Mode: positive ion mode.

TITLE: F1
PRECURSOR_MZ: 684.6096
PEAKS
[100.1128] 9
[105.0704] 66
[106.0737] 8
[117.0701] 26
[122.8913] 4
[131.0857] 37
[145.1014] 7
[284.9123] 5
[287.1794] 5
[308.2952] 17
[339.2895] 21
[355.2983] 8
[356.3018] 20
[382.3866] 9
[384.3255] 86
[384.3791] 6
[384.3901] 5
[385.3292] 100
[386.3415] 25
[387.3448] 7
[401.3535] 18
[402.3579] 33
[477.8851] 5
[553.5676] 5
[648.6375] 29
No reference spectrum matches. No confident formula. Mass differences fit HCl to 648.6375. Fragments with one fitting formula: 145.1014 C11H13+, 131.0857 C10H11+, 117.0701 C9H9+, 105.0704 C8H9+, 100.1128 C6H14N+. Eluted at 1207 s.

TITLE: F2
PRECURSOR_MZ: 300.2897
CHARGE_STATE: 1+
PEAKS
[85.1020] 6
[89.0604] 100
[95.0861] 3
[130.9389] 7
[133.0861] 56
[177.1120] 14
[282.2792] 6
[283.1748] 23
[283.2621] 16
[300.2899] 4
Ion formula C18H38NO2+; adduct and structure open. Eluted at 1304 s.

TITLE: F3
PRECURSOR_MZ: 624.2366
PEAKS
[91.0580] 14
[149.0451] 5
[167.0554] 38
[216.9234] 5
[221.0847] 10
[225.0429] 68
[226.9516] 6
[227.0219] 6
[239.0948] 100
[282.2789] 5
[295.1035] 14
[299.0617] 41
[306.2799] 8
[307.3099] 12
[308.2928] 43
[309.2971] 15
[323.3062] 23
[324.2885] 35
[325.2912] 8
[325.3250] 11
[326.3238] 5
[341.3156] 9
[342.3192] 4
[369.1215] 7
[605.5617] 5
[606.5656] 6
Reads as siloxane background ion. A better scan would help confirm this. Eluted at 1299 s.

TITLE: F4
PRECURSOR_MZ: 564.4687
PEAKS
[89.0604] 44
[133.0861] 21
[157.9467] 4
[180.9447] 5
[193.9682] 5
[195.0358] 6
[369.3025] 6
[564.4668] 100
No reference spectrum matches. No confident formula. Fragments with one fitting formula: 133.0861 C6H13O3+, 89.0604 C4H9O2+. Eluted at 1236 s.

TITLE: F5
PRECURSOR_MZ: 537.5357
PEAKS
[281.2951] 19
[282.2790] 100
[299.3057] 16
Ion formula C34H69N2O2+; adduct and structure open. Eluted at 1304 s.

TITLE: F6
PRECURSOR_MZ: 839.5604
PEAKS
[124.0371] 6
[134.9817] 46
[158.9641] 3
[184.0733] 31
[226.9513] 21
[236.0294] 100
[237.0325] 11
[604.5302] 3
Tentatively CCCCCCCCC=CCCCCCCCC(=O)OCC(COP(=O)(O)OCCNC(=O)OCC)OC(=O)CCCCCCCC=CCCCCCCCC or a related isomer (C44H82NO10P, [M+Na]+). What was isolated is the M+1 isotope of that ion. Eluted at 1286 s.

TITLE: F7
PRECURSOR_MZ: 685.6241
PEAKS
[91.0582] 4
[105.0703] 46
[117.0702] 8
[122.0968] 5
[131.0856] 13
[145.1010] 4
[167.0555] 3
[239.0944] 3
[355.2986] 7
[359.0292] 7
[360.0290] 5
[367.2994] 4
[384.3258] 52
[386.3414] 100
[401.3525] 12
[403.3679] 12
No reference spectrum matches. No confident formula. Fragments with one fitting formula: 131.0856 C10H11+, 122.0968 C8H12N+, 117.0702 C9H9+, 105.0703 C8H9+. Eluted at 1256 s.

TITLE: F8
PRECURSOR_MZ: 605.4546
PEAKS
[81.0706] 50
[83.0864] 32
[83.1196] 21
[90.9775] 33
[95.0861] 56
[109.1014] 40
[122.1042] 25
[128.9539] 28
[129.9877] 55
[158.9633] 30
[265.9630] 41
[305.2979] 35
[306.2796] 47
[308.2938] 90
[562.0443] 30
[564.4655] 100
Ion formula C35H66KO5+; adduct and structure open. This ion alone may not settle the call. Eluted at 1265 s.

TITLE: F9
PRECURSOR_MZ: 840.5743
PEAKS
[81.0706] 9 "C6H9+"
[86.0970] 11 "C5H12N+"
[91.0549] 5 "C7H7+"
[95.0861] 9 "C7H11+"
[102.0554] 33 "C4H8NO2+"
[119.0859] 5 "C9H11+"
[134.9816] 8
[184.0734] 100 "C5H15NO4P+"
[236.0295] 17
[341.3049] 20
[627.5333] 11
Likely the lipid PS 40:4 (C46H82NO10P, [M+H]+). Eluted at 1286 s.

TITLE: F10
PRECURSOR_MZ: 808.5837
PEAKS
[81.0704] 11 "C6H9+"
[86.0970] 25 "C5H12N+"
[95.0861] 6 "C7H11+"
[97.1018] 3
[102.0558] 4
[109.1012] 5 "C8H13+"
[121.1016] 4 "C9H13+"
[123.1167] 4
[134.9818] 53 "CH5NaO4P+"
[146.9816] 67 "C2H5NaO4P+"
[172.9376] 3
[184.0731] 11
[206.0188] 100 "C4H10NNaO5P+"
[415.0576] 3
[578.5191] 10
[603.5312] 20
[625.5136] 50
[749.5069] 10
Ion formula probably C44H84NNaO8P+. Eluted at 1229 s.

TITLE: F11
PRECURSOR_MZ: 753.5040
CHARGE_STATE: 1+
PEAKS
[81.0707] 5 "C6H9+"
[83.0860] 3
[95.0863] 6 "C7H11+"
[109.1013] 3
[176.9923] 100 "C3H7NaO5P+"
[497.3108] 6
[577.5183] 21 "C35H70NaO4+"
[599.5015] 19 "C37H68NaO4+"
Ion formula probably C40H75NaO9P+. Eluted at 1261 s.

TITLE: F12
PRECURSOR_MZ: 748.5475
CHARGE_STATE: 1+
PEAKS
[81.0707] 9 "C6H9+"
[83.0863] 7 "C6H11+"
[85.1019] 6 "C6H13+"
[86.0971] 10 "C5H12N+"
[95.0861] 12 "C7H11+"
[97.1018] 5 "C7H13+"
[109.1017] 8 "C8H13+"
[121.1015] 4
[123.1171] 4 "C9H15+"
[125.0003] 4 "C2H6O4P+"
[133.0858] 4
[139.0155] 5 "C3H8O4P+"
[184.0734] 100 "C5H15NO4P+"
[185.0773] 4
[198.0891] 37 "C6H17NO4P+"
[239.2365] 4
[265.2521] 5
[313.2726] 4
[577.5190] 66
Likely the lipid PS O-34:1 (C40H78NO9P, [M+H]+). Eluted at 1252 s.

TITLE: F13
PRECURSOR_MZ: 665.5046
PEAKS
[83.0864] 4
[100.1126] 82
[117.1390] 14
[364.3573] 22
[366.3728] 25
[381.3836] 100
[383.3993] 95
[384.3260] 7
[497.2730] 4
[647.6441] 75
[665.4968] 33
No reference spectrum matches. No confident formula. Fragments with one fitting formula: 117.1390 C6H17N2+, 100.1126 C6H14N+. Eluted at 1232 s.

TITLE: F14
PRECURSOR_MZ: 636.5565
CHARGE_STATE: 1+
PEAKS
[79.0550] 5 "C6H7+"
[81.0706] 42 "C6H9+"
[83.0864] 26 "C6H11+"
[90.9772] 5
[93.0702] 15 "C7H9+"
[95.0861] 40 "C7H11+"
[97.1018] 21 "C7H13+"
[107.0854] 5 "C8H11+"
[109.1018] 20 "C8H13+"
[121.1012] 15 "C9H13+"
[123.1169] 15 "C9H15+"
[133.1011] 5 "C10H13+"
[135.1164] 17
[149.1328] 6 "C11H17+"
[151.1487] 4
[158.9643] 3
[175.1475] 4
[226.9514] 5
[238.9996] 4
[263.2364] 4
[265.2522] 7
[310.3099] 4
[311.2573] 11
[313.2726] 14
[337.2740] 90 "C21H37O3+"
[339.2892] 100
[365.3022] 10
[601.5172] 43
Ion formula C39H74NO5+; adduct and structure open. Class: Glycerolipids. Eluted at 1282 s.

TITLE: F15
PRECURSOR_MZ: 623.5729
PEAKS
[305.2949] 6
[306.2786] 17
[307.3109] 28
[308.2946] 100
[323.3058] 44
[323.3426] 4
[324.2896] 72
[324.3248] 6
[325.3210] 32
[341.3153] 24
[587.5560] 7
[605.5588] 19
C38H75N2O4+; most likely C38H74N2O4 as [M+H]+. No structure assigned. Eluted at 1216 s.

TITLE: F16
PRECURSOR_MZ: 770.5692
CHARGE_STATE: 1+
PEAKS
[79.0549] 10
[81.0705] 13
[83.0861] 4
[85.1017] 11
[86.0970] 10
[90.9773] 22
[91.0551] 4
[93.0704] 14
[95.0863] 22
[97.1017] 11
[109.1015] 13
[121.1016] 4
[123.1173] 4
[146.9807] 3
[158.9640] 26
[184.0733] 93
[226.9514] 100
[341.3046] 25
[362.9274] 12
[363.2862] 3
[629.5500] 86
Ion formula C43H81NO8P+; adduct and structure open. Eluted at 1254 s.

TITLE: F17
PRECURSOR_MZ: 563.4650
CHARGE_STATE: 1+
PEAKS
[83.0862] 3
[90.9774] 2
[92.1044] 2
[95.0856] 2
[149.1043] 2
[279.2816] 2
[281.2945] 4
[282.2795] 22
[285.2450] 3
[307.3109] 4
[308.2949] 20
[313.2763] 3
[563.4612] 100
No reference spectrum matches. No confident formula. Fragments with one fitting formula: 95.0856 C7H11+, 83.0862 C6H11+. Eluted at 1288 s.

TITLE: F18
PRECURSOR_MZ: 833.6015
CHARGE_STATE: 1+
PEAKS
[81.0707] 17 "C6H9+"
[85.1019] 9 "C6H13+"
[93.0704] 3
[95.0863] 22 "C7H11+"
[97.1019] 9 "C7H13+"
[102.0554] 30 "C4H8NO2+"
[109.1017] 13 "C8H13+"
[123.1170] 7 "C9H15+"
[603.5343] 100 "C34H71N2O6+"
[650.5862] 8 "C37H81NO5P+"
[774.5774] 4
Tentatively CCCCCCCCC=CCCCCCCCC(=O)OCC(COP(=O)(O)OCCNC(=O)OCC)OC(=O)CCCCCCCC=CCCCCCCCC or a related isomer (C44H82NO10P, [M+NH4]+). This ion alone may not settle the call. Eluted at 1310 s.

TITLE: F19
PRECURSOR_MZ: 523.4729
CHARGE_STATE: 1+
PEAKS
[81.0706] 52 "C6H9+"
[83.0861] 26 "C6H11+"
[85.1018] 67 "C6H13+"
[87.8878] 3
[95.0861] 100 "C7H11+"
[97.1017] 30 "C7H13+"
[109.1015] 57 "C8H13+"
[111.1171] 7 "C8H15+"
[123.1171] 25 "C9H15+"
[137.1323] 8 "C10H17+"
[189.0375] 4
[194.8324] 3
[211.2056] 23 "C14H27O+"
[239.0021] 3
[239.2358] 12
[523.4722] 86 "C33H63O4+ (precursor)"
Ion formula probably C33H63O4+. Eluted at 1259 s.

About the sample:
Sample origin: Homo sapiens
Acquired on: Exactive (Thermo Scientific)
Preparation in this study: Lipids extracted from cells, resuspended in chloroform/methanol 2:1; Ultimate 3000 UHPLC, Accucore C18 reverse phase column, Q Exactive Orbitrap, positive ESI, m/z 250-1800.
Strain: HepG2
Extract: chloroform/methanol
Material: hepatoma cells
Treatment: palmitate
Data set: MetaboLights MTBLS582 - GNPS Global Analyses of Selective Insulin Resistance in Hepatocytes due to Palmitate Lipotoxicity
